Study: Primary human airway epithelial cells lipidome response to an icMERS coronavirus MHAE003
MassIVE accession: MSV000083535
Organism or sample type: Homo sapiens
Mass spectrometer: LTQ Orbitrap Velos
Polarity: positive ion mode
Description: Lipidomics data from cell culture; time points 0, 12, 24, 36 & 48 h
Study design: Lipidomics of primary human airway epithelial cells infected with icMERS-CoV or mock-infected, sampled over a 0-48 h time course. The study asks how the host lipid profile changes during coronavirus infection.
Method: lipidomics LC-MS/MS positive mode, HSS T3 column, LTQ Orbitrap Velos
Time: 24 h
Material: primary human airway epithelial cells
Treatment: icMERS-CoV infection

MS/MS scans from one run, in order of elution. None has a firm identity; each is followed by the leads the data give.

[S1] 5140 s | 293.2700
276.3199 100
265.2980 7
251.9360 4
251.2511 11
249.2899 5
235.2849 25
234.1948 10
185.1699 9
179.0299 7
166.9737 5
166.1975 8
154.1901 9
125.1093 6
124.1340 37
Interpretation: Composition C17H33N4+; not identified further. A better scan would help confirm this. Some main peaks are unassigned, so the spectrum may be mixed.

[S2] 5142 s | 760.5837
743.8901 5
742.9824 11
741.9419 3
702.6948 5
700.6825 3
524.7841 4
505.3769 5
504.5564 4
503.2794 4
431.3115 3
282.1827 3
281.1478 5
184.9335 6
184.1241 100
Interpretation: Tentative composition C42H83NO8P+. Class: Glycerophospholipids. Confidence 0.84.

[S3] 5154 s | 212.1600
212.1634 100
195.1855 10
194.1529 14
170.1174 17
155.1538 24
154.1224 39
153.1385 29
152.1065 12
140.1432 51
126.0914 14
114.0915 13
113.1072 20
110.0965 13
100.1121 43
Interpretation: Unknown.

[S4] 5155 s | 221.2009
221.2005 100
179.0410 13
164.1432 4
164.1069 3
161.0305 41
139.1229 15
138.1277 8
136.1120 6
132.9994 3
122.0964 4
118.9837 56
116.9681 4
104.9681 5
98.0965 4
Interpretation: Tentative composition C14H25N2+. Another ion of the same compound would help confirm this.

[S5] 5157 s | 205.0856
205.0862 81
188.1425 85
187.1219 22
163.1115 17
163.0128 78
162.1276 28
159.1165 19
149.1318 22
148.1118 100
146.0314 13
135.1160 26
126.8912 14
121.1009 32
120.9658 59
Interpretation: Unknown.

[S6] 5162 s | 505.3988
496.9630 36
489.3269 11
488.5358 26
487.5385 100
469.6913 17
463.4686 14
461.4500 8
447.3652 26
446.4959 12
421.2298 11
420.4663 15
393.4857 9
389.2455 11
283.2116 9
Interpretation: Tentative composition C30H53N2O4+. A better scan would help confirm this.

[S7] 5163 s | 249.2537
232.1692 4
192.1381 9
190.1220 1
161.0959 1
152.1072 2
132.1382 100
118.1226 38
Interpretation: Fragments with one fitting formula: 132.1382 C7H18NO+, 118.1226 C6H16NO+.

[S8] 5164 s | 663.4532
663.4564 5 C42H64O4P+ (precursor)
607.3902 26 C38H56O4P+ (C4H8 lost)
551.3276 76 C34H48O4P+
495.2647 100 C30H40O4P+
476.8707 2
439.2024 12 C26H32O4P+
419.8504 1
417.8567 2
Interpretation: Likely Tris(2,4-di-tert-butylphenyl)phosphate, CC(C)(C)c1ccc(OP(=O)(Oc2ccc(C(C)(C)C)cc2C(C)(C)C)Oc2ccc(C(C)(C)C)cc2C(C)(C)C)c(C(C)(C)C)c1 (C42H63O4P, [M+H]+). Class: Organic phosphoric acids and derivatives. Confidence 0.80.
Structure candidates for C42H63O4P [M+H]+, most likely first: Tris(2,4-di-tert-butylphenyl)phosphate, CC(C)(C)c1ccc(OP(=O)(Oc2ccc(C(C)(C)C)cc2C(C)(C)C)Oc2ccc(C(C)(C)C)cc2C(C)(C)C)c(C(C)(C)C)c1, p=0.80; tris(3,5-ditert-butylphenyl) phosphate, CC(C)(C)c1cc(OP(=O)(Oc2cc(C(C)(C)C)cc(C(C)(C)C)c2)Oc2cc(C(C)(C)C)cc(C(C)(C)C)c2)cc(C(C)(C)C)c1, p=0.04; something else, p=0.16

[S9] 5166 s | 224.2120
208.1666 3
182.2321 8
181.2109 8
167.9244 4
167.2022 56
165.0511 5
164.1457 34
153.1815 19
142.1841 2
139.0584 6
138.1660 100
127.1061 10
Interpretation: Composition C13H26N3+; not identified further. A better scan would help confirm this. Some main peaks are unassigned, so the spectrum may be mixed.

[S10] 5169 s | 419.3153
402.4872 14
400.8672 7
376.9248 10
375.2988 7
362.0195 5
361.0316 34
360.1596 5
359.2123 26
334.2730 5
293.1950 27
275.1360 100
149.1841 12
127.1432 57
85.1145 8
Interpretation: Tentative composition C26H43O4+. A better scan would help confirm this. Some main peaks are unassigned, so the spectrum may be mixed.

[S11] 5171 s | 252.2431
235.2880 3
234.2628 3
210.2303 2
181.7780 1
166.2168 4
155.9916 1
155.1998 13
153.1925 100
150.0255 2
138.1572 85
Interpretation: Composition C15H30N3+; not identified further. A better scan would help confirm this. Some main peaks are unassigned, so the spectrum may be mixed.

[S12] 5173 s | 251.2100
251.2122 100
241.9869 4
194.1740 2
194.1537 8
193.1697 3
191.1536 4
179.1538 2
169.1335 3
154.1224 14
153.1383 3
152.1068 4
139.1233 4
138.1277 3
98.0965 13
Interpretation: Ranked ion formulas (unconfirmed): C15H27N2O+ (84% of fragment height). Top candidate: [M+H]+ of C15H26N2O. If C15H27N2O+: fragment formulas: 194.1537 C12H20NO+, 193.1697 C12H21N2+, 191.1536 C12H19N2+, 179.1538 C11H19N2+, 169.1335 C9H17N2O+, 154.1224 C9H16NO+, 153.1383 C9H17N2+, 152.1068 C9H14NO+, 139.1233 C8H15N2+, 138.1277 C9H16N+, 98.0965 C6H12N+.

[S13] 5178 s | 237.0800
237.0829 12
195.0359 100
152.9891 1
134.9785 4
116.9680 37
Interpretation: Likely calcium adduct ion: CaC8H21O3S+. Confidence 0.93.

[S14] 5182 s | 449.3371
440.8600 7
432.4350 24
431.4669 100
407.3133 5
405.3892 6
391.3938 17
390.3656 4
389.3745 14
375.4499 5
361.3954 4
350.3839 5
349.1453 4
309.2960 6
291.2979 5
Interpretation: Tentative composition C26H45N2O4+. A better scan would help confirm this.

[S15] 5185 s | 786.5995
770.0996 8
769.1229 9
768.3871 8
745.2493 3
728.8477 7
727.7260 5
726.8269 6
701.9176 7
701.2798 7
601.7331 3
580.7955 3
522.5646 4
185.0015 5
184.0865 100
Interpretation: Tentative composition C44H85NO8P+. Class: Glycerophospholipids. Confidence 0.58.

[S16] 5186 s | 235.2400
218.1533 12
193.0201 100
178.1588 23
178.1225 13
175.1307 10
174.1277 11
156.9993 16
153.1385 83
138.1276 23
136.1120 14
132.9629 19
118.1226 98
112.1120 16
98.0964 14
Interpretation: The ion at 118.1226 would be the monomer if this is a proton-bound dimer.

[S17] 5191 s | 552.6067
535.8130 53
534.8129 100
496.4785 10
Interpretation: Tentative composition C37H78NO+. A better scan would help confirm this.

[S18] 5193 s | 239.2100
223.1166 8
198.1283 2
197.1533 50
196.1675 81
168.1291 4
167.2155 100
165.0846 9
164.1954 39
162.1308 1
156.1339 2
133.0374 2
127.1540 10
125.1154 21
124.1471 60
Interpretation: Composition C14H27N2O+; not identified further. A better scan would help confirm this. Some main peaks are unassigned, so the spectrum may be mixed.

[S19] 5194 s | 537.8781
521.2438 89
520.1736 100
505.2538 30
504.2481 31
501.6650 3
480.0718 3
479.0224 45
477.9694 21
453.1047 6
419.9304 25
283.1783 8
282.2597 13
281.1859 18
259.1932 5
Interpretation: Reads as inorganic or metal-containing ion. A better scan would help confirm this. Confidence 0.78.

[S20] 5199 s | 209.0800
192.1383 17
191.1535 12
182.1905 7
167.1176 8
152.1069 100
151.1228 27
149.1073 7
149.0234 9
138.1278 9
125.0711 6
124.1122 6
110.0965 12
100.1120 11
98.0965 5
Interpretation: Tentative composition C11H13O4+. A better scan would help confirm this.

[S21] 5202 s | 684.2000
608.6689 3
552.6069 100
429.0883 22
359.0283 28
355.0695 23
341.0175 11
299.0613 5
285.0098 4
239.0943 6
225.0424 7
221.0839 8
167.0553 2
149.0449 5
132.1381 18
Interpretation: Reads as siloxane background ion. Confidence 0.95.

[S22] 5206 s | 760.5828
743.7374 5
742.9144 6
702.8013 3
675.5289 4 C38H76O7P+ (C4H7NO lost)
524.8800 7
505.3399 8
504.3761 5
503.4422 3
431.3885 5 C29H51O2+
429.3244 3
283.1583 3
282.1296 5
281.2391 5
184.0864 100
Interpretation: Tentative composition C42H83NO8P+. Class: Glycerophospholipids. Confidence 0.82.

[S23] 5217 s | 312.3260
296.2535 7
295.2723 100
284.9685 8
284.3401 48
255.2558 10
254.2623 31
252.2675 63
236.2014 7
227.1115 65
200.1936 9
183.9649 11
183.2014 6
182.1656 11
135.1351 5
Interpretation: Tentative composition C20H42NO+. Some main peaks are unassigned, so the spectrum may be mixed.

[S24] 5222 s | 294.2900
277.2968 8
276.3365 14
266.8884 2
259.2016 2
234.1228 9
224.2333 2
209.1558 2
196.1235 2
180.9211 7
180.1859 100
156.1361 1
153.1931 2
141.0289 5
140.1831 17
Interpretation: Ion C18H36N3+, likely [M+H]+ of C18H35N3; structure open. A better scan would help confirm this. Confidence 0.81.

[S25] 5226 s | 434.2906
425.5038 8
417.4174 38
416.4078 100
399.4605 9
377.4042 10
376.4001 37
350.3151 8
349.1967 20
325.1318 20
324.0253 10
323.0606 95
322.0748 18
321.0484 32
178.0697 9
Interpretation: Tentative composition C25H40NO5+. A better scan would help confirm this. Some main peaks are unassigned, so the spectrum may be mixed.

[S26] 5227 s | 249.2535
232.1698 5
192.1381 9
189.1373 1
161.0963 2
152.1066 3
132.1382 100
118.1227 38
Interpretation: Fragments with one fitting formula: 132.1382 C7H18NO+, 118.1227 C6H16NO+.

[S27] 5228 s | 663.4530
663.4548 6 C42H64O4P+ (precursor)
607.3907 26 C38H56O4P+ (C4H8 lost)
551.3285 74 C34H48O4P+
495.2654 100 C30H40O4P+
439.2031 11 C26H32O4P+
356.3876 1
Interpretation: Likely Tris(2,4-di-tert-butylphenyl)phosphate, CC(C)(C)c1ccc(OP(=O)(Oc2ccc(C(C)(C)C)cc2C(C)(C)C)Oc2ccc(C(C)(C)C)cc2C(C)(C)C)c(C(C)(C)C)c1 (C42H63O4P, [M+H]+). Class: Organic phosphoric acids and derivatives. Confidence 0.80.
Structure candidates for C42H63O4P [M+H]+, most likely first: Tris(2,4-di-tert-butylphenyl)phosphate, CC(C)(C)c1ccc(OP(=O)(Oc2ccc(C(C)(C)C)cc2C(C)(C)C)Oc2ccc(C(C)(C)C)cc2C(C)(C)C)c(C(C)(C)C)c1, p=0.80; tris(3,5-ditert-butylphenyl) phosphate, CC(C)(C)c1cc(OP(=O)(Oc2cc(C(C)(C)C)cc(C(C)(C)C)c2)Oc2cc(C(C)(C)C)cc(C(C)(C)C)c2)cc(C(C)(C)C)c1, p=0.04; something else, p=0.16

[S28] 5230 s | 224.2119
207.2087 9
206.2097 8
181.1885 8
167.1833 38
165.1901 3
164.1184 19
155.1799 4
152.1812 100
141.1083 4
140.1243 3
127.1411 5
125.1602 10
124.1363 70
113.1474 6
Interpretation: Composition C13H26N3+; not identified further. A better scan would help confirm this. Some main peaks are unassigned, so the spectrum may be mixed.

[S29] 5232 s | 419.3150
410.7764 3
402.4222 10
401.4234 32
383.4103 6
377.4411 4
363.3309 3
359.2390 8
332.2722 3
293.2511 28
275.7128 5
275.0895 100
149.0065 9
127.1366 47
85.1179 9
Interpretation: Tentative composition C26H43O4+. A better scan would help confirm this. Some main peaks are unassigned, so the spectrum may be mixed.
